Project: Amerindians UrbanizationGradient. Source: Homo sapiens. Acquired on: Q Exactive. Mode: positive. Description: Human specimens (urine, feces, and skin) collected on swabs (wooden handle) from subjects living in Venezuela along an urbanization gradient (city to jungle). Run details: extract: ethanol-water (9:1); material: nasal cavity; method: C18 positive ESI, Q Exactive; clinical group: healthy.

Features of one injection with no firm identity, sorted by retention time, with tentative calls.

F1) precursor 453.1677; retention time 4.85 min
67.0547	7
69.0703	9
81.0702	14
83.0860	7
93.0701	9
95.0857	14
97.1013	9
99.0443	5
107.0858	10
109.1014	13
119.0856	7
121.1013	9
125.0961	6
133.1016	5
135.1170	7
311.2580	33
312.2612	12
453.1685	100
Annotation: Small ions: 135.1170 C10H15+, 119.0856 C9H11+, 109.1014 C8H13+, 107.0858 C8H11+, 99.0443 C5H7O2+, 97.1013 C7H13+, 95.0857 C7H11+, 93.0701 C7H9+, 83.0860 C6H11+, 81.0702 C6H9+, 69.0703 C5H9+, 67.0547 C5H7+. No confident formula. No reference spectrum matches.

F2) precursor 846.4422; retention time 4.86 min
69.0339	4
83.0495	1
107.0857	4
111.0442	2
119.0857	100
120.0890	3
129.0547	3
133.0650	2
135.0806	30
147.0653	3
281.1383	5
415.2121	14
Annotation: Small ions: 135.0806 C9H11O+, 119.0857 C9H11+. No confident formula. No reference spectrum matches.

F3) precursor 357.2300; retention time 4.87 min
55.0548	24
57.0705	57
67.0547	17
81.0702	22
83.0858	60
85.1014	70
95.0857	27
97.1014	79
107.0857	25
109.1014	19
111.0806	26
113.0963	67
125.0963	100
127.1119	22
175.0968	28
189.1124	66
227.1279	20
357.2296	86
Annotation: Small ions: 127.1119 C8H15O+, 113.0963 C7H13O+, 111.0806 C7H11O+, 109.1014 C8H13+, 107.0857 C8H11+, 97.1014 C7H13+, 95.0857 C7H11+, 85.1014 C6H13+, 83.0858 C6H11+, 81.0702 C6H9+, 67.0547 C5H7+, 57.0705 C4H9+, 55.0548 C4H7+. No confident formula. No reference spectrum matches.

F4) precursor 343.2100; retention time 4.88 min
67.0547	35	C5H7+
71.0859	50	C5H11+
81.0702	33	C6H9+
93.0701	30	C7H9+
95.0857	92	C7H11+
97.1013	37	C7H13+
99.0806	67	C6H11O+
107.0856	24	C8H11+
109.1013	100	C8H13+
119.0857	21	C9H11+
121.1013	28
125.0962	56
135.1169	25	C10H15+
137.0962	51	C9H13O+
155.1069	63	C9H15O2+
163.1121	26	C11H15O+
189.1123	78	C9H17O4+
227.1282	30	C12H19O4+
Annotation: Ion C18H31O6+, likely [M+H]+ of C18H30O6; structure open.

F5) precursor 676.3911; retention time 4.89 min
59.0497	8	C3H7O+
83.0858	8	C6H11+
93.0701	8	C7H9+
97.1013	24	C7H13+
107.0858	12	C8H11+
109.1013	12	C8H13+
125.0962	37
163.1121	11	C11H15O+
181.1226	12	C11H17O2+
189.1123	32	C9H17O4+
191.1064	13	C12H15O2+
227.1282	100	C12H19O4+
245.1385	10	C12H21O5+
397.2225	18	C21H33O7+
415.2334	18	C21H35O8+
453.2483	28	C24H37O8+
471.2590	12	C24H39O9+
623.3421	9	C33H51O11+ (2 H2O + NH3 lost)
Annotation: Ion C33H58NO13+, likely [M+NH4]+ of C33H54O13; structure open. A better scan would help confirm this.

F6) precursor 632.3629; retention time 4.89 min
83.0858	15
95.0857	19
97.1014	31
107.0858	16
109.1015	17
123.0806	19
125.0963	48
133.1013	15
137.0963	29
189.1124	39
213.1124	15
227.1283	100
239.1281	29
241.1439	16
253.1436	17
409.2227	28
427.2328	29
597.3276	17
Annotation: Neutral losses: H2O + NH3 to 597.3276. Small ions: 137.0963 C9H13O+, 109.1015 C8H13+, 107.0858 C8H11+, 97.1014 C7H13+, 95.0857 C7H11+, 83.0858 C6H11+. Tentative formulas, best first: C31H54NO12+, score 0.47. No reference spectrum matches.

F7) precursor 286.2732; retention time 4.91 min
67.0562	7
69.0718	8
71.0875	6
81.0718	14
83.0874	8
93.0718	8
95.0874	17
97.1031	6
107.0875	7
109.1031	8
121.1031	9
195.1380	7
238.2532	16	C16H32N+ (CH4O2 lost)
244.1461	8
250.2533	10	C17H32N+ (2 H2O lost)
251.2011	9
268.2636	100	C17H34NO+ (H2O lost)
269.2670	7
Annotation: Ion C17H36NO2+, likely [M+H]+ of C17H35NO2; structure open.

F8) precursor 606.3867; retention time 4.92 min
81.0701	33	C6H9+
83.0859	23	C6H11+
95.0857	25	C7H11+
97.1013	46	C7H13+
107.0857	24	C8H11+
109.1014	20	C8H13+
121.1014	21
125.0963	60
139.1118	25	C9H15O+
142.0865	56
154.0864	100	C8H12NO2+
189.1124	49	C9H17O4+
203.1280	20	C10H19O4+
227.1282	76	C12H19O4+
241.1438	27	C13H21O4+
245.1389	31	C12H21O5+
425.3423	24	C29H45O2+
426.3194	29
Annotation: Best ion formula, uncertain: C30H56NO11+. A better scan would help confirm this.
